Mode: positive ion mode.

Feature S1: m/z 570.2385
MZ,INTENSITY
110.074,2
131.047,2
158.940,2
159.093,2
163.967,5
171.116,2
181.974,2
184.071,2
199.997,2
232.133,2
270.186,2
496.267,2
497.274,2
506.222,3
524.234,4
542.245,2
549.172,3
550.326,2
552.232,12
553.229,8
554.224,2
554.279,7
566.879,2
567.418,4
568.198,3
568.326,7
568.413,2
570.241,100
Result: Losses from the precursor: CO to 542.245, CH2O2 to 524.234, CH2O2 + H2O to 506.222. Small ions: 171.116 C13H15+. RT = 5.5 min

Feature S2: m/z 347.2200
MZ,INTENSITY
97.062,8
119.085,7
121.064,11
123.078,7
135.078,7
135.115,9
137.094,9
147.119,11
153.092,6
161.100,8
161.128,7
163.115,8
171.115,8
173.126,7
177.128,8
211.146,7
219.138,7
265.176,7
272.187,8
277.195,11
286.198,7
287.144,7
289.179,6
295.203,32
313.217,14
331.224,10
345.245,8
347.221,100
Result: Composition C21H31O4+; not identified further. RT = 5.5 min

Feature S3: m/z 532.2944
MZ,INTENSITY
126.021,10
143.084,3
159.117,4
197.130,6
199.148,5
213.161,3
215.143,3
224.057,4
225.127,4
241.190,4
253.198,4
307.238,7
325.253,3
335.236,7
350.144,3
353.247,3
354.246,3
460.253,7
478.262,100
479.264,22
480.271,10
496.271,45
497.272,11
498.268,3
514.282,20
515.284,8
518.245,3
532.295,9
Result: [M+H]+ of C26H45NO8S; a weak lead is CC(CC(O)C(=O)NCCS(=O)(=O)O)C1CCC2C3C(O)CC4CC(O)CCC4(C)C3CC(O)C12C or something close to it. RT = 5.5 min.
Candidates for C26H45NO8S [M+H]+, with the chance of each: CC(CC(O)C(=O)NCCS(=O)(=O)O)C1CCC2C3C(O)CC4CC(O)CCC4(C)C3CC(O)C12C (0.31); CC(CC(O)C(=O)NCCS(=O)(=O)O)C1CC(O)C2C3C(O)CC4CC(O)CCC4(C)C3CCC12C (0.03); something else (0.66)
Fragment ions: 126.021: C2H8NO3S+; 197.130: C15H17+; 199.148: C15H19+; 307.238: C23H31+; 478.262: C26H40NO5S+; 496.271: C26H42NO6S+; 514.282: C26H44NO7S+; 532.295: C26H46NO8S+ precursor

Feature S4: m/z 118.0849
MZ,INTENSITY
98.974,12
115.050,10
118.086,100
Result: Composition C5H12NO2+; not identified further. A better scan would help confirm this. RT = 5.6 min

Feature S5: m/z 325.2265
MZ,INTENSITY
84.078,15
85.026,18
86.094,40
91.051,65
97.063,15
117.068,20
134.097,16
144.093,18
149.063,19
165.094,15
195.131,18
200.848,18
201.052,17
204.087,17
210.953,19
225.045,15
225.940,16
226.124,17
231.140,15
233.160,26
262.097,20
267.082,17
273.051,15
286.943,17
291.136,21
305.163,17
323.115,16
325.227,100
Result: Best ion formula, uncertain: C21H29N2O+. Much of the strong signal is not assigned to this ion. RT = 5.5 min

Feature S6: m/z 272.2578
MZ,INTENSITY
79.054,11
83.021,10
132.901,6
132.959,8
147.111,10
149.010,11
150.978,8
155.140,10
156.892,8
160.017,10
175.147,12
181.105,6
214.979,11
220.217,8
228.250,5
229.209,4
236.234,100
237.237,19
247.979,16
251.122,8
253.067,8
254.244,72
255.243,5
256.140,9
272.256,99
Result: Ion C16H34NO2+, likely [M+H]+ of C16H33NO2; structure open. RT = 5.6 min.
Fragment ions: 79.054: C6H7+; 236.234: C16H30N+; 254.244: C16H32NO+; 272.256: C16H34NO2+ precursor

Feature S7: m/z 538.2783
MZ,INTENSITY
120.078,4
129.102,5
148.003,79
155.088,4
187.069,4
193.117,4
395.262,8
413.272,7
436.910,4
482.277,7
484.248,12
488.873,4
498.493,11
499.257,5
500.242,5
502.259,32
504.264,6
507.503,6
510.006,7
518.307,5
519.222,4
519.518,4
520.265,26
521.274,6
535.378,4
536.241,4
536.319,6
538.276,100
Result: Ion C26H45NNaO7S+, likely [M+Na]+ of C26H45NO7S; structure open. RT = 5.4 min.
Fragment ions: 120.078: C6H11NNa+; 155.088: C9H15S+; 520.265: C26H43NNaO6S+; 538.276: C26H45NNaO7S+ precursor

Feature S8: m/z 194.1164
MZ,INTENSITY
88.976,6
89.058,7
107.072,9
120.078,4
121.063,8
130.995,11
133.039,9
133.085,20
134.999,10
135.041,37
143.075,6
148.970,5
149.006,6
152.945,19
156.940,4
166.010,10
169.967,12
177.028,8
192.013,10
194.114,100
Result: Best ion formula, uncertain: C11H16NO2+. A better scan would help confirm this. RT = 5.8 min

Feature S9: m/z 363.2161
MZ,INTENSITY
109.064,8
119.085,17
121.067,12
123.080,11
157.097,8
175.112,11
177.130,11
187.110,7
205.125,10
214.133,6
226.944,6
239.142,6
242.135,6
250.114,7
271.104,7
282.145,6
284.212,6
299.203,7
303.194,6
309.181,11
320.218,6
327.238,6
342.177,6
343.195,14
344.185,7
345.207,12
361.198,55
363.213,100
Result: Composition C21H31O5+; not identified further. A better scan would help confirm this. RT = 5.7 min

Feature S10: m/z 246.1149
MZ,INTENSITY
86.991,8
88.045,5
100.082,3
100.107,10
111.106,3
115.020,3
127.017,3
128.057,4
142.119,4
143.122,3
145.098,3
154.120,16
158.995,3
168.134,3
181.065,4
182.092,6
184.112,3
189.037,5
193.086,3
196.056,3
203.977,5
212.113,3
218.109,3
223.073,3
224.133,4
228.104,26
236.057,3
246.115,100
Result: Best ion formula, uncertain: C11H20NO3S+. RT = 5.4 min

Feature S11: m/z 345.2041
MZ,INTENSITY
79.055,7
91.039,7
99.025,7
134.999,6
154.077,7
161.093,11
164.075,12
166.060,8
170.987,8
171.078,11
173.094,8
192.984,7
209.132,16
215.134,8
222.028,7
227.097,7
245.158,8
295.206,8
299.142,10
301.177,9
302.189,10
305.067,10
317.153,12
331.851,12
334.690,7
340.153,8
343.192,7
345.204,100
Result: Best ion formula, uncertain: C21H29O4+. RT = 5.9 min

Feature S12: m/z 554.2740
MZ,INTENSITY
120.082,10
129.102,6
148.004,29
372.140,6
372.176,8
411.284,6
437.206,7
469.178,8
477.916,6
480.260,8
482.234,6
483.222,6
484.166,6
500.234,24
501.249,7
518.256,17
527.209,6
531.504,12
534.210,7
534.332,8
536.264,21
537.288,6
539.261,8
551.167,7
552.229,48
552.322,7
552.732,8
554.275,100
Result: Best ion formula, uncertain: C26H45NNaO8S+. RT = 5.5 min

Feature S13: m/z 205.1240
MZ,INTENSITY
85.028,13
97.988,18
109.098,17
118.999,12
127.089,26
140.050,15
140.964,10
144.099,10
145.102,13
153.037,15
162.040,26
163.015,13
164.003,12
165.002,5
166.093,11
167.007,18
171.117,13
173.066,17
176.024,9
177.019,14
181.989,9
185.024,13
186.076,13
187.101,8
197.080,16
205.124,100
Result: Best ion formula, uncertain: C10H21O2S+. A better scan would help confirm this. Much of the strong signal is not assigned to this ion. RT = 5.6 min

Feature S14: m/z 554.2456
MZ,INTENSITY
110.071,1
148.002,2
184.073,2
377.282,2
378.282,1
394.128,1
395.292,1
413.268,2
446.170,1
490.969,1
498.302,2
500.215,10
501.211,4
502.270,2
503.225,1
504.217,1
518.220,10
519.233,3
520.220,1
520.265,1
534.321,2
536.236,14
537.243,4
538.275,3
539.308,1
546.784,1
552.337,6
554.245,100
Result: Losses from the precursor: H2O to 536.236, 2 H2O to 518.220, 3 H2O to 500.215. Ranked ion formulas (unconfirmed): C27H37N3NaO8+ (score 0.28, explains 67%). RT = 5.9 min

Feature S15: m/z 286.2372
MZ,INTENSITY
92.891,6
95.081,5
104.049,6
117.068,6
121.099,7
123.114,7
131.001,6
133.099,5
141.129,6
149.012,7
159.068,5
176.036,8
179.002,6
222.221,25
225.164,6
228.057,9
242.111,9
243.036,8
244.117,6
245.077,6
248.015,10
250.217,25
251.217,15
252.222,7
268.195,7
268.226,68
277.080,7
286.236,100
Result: Composition C16H32NO3+; not identified further. RT = 5.7 min

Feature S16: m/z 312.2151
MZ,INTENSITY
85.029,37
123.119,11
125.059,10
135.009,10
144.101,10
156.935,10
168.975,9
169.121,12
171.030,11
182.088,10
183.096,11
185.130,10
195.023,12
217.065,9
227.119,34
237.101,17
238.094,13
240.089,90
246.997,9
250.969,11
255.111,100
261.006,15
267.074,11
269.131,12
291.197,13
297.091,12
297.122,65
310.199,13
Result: Small ions: 85.029 C4H5O2+. RT = 5.6 min

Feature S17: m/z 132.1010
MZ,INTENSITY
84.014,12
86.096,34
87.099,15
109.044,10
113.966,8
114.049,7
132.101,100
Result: Composition C6H14NO2+; not identified further. A better scan would help confirm this. RT = 5.7 min

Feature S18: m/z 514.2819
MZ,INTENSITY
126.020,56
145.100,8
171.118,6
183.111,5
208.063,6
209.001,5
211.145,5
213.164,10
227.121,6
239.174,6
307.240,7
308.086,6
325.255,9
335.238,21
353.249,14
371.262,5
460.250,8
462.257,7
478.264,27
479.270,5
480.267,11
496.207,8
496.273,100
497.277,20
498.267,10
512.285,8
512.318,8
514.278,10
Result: Ion C26H44NO7S+, likely [M+H]+ of C26H43NO7S; structure open. RT = 5.5 min.
Candidates for C26H43NO7S [M+H]+, with the chance of each: CC(CCC(=O)NCCS(=O)(=O)O)C1CCC2C3C(=O)C(O)C4CC(O)CCC4(C)C3CCC12C (in silico) (0.11); 7-oxo-taurodeoxycholate, CC(CCC(=O)NCCS(=O)(=O)O)C1CCC2C3C(=O)CC4CC(O)CCC4(C)C3CC(O)C12C (0.09); something else (0.80)
Fragment ions: 126.020: C2H8NO3S+; 145.100: C11H13+; 171.118: C10H19S+; 208.063: C7H14NO4S+; 211.145: C16H19+; 325.255: C20H37OS+; 460.250: C26H38NO4S+; 496.273: C26H42NO6S+; 514.278: C26H44NO7S+ precursor

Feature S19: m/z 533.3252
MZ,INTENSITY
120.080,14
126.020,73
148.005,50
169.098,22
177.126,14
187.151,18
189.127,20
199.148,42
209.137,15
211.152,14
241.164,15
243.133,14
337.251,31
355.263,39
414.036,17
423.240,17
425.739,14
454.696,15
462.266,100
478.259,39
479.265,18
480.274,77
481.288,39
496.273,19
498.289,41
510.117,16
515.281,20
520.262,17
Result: [M+NH4]+ of C26H45NO7S; a weak lead is Taurocholic acid, CC(CCC(=O)NCCS(=O)(=O)O)C1CCC2C3C(O)CC4CC(O)CCC4(C)C3CC(O)C12C or something close to it. Likely class: Steroids and steroid derivatives. RT = 5.5 min.
Fragment ions: 120.080: C8H10N+; 126.020: C2H8NO3S+; 148.005: C4H6NO3S+; 169.098: C13H13+; 177.126: C12H17O+; 187.151: C11H23S+; 189.127: C13H17O+; 209.137: C9H21O5+; 243.133: C11H19N2O4+; 423.240: C20H39O7S+; 462.266: C26H40NO4S+; 480.274: C26H42NO5S+; 481.288: C22H45N2O7S+

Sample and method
Organism: Mus musculus
Acquired on: maXis
Health: autism spectrum disorder model
Title: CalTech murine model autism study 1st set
